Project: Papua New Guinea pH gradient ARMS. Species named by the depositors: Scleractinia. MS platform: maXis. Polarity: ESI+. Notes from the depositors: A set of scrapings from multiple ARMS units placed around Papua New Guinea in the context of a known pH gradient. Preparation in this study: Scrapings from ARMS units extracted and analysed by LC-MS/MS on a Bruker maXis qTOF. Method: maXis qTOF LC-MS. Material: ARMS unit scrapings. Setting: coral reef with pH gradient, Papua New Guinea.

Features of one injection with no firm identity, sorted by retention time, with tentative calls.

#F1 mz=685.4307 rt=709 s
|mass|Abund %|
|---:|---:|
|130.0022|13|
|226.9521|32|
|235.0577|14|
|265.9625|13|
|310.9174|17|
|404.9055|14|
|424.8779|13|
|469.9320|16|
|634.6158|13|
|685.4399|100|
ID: Best ion formula, uncertain: C42H63NaO4P+. This ion alone may not settle the call. Much of the strong signal is not assigned to this ion.

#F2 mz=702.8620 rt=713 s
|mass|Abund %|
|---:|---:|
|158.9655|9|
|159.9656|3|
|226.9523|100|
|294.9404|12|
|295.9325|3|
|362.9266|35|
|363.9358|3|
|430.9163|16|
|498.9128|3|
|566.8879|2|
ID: Probably not a sample metabolite as such: salt cluster ion, C7H14O21P2Na9+. This scan alone may not settle the call. Estimated probability 0.69.

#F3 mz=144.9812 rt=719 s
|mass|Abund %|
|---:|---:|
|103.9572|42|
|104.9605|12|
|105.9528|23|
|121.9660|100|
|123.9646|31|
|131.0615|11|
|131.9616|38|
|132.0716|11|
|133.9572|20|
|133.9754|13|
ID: Likely inorganic or metal-containing ion. Estimated probability 0.80.

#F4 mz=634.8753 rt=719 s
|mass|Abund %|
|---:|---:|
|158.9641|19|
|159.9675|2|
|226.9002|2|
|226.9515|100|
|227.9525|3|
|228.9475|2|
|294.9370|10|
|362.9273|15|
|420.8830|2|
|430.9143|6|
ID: Likely inorganic or metal-containing ion. Estimated probability 0.80.

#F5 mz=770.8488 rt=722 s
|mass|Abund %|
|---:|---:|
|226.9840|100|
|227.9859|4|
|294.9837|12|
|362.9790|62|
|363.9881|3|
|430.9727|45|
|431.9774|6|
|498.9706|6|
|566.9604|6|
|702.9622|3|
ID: Probably not a sample metabolite as such: salt cluster ion, C11H7O18F6Na10+. This scan alone may not settle the call. Estimated probability 0.88.

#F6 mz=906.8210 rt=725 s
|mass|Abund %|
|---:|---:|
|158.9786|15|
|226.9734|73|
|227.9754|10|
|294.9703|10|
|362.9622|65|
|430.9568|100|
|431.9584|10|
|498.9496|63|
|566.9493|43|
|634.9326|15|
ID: Probably not a sample metabolite as such: salt cluster ion, C13H13O26Na14+. This scan alone may not settle the call. Estimated probability 0.88.

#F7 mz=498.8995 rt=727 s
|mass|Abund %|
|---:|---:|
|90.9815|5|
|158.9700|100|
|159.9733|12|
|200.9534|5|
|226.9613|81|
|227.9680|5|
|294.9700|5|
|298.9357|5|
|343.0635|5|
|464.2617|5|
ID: Likely inorganic or metal-containing ion. This scan alone may not settle the call. Estimated probability 0.76.

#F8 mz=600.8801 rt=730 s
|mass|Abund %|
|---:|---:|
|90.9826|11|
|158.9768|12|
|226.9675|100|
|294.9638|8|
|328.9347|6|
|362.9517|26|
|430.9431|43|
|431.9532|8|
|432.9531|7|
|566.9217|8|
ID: Likely inorganic or metal-containing ion. Estimated probability 0.80.

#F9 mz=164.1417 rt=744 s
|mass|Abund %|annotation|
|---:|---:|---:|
|106.0670|14||
|116.0539|13||
|120.0808|32|C8H10N+ (C3H8 lost)|
|121.0829|17||
|133.0897|18||
|134.0962|74|C9H12N+ (C2H6 lost)|
|135.1049|100||
|148.1100|24|C10H14N+ (CH4 lost)|
|149.1191|59||
|164.1418|25|C11H18N+ precursor|
ID: Likely formula C11H17N ([M+H]+, ion C11H18N+). Estimated probability 0.88.

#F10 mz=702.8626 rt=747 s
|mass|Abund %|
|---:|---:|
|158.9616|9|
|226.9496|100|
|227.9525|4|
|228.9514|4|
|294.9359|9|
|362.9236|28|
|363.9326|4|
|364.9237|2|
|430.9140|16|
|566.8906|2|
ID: Probably not a sample metabolite as such: salt cluster ion, C7H14O21P2Na9+. This scan alone may not settle the call. Estimated probability 0.76.

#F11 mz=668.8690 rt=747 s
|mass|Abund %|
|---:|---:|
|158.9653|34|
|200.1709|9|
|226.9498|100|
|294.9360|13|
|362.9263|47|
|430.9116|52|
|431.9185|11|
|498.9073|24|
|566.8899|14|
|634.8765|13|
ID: Likely inorganic or metal-containing ion. Estimated probability 0.80.

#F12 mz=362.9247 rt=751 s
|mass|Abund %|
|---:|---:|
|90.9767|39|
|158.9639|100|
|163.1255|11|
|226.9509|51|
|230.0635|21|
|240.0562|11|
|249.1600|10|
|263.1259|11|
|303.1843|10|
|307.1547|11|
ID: Likely inorganic or metal-containing ion. Estimated probability 0.80.

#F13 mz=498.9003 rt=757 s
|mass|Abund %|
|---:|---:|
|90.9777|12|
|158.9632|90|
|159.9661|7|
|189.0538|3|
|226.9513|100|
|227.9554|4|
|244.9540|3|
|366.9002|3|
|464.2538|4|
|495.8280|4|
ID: Likely inorganic or metal-containing ion. Estimated probability 0.80.

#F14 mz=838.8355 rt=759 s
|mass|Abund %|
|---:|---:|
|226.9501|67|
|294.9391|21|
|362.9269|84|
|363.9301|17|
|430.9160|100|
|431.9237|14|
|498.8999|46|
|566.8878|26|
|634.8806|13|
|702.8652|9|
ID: Probably not a sample metabolite as such: salt cluster ion, C12H12O24Na13+. Estimated probability 0.71.

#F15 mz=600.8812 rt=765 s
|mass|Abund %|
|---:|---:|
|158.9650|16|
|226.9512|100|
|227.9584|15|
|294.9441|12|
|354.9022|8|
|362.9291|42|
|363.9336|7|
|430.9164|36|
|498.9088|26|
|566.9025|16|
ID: Likely inorganic or metal-containing ion. Estimated probability 0.80.

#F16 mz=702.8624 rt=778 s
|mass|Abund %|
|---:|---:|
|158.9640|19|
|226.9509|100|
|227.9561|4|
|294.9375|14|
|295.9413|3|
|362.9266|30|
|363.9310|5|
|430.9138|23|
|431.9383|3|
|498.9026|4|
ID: Probably not a sample metabolite as such: salt cluster ion, C7H14O21P2Na9+. This scan alone may not settle the call. Estimated probability 0.69.

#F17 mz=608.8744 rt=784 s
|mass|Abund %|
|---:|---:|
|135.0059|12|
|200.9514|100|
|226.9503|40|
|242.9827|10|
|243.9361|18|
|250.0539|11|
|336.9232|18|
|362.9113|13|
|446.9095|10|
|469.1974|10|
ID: Likely inorganic or metal-containing ion. This scan alone may not settle the call. Estimated probability 0.57.

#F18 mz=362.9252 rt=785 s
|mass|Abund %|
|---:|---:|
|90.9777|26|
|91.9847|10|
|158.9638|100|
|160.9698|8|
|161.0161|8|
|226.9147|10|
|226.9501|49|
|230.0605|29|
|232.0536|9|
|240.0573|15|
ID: Likely inorganic or metal-containing ion. Estimated probability 0.80.

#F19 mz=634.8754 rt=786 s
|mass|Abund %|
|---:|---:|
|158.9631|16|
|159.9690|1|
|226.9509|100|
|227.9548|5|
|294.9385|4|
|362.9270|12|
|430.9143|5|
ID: Likely inorganic or metal-containing ion. Estimated probability 0.80.

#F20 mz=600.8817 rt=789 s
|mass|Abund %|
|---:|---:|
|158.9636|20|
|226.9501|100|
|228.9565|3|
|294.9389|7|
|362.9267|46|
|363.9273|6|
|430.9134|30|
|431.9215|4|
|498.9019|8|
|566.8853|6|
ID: Likely inorganic or metal-containing ion. Estimated probability 0.80.

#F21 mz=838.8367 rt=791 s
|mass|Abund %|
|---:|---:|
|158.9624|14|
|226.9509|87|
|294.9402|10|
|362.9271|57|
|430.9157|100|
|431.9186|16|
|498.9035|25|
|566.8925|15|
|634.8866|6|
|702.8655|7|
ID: Probably not a sample metabolite as such: salt cluster ion, C12H8O20F6Na11+. Estimated probability 0.89.

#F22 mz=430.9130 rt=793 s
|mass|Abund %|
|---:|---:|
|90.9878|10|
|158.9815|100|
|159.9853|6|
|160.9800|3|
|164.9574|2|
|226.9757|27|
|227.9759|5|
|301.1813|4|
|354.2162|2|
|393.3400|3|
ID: Likely inorganic or metal-containing ion. Estimated probability 0.80.
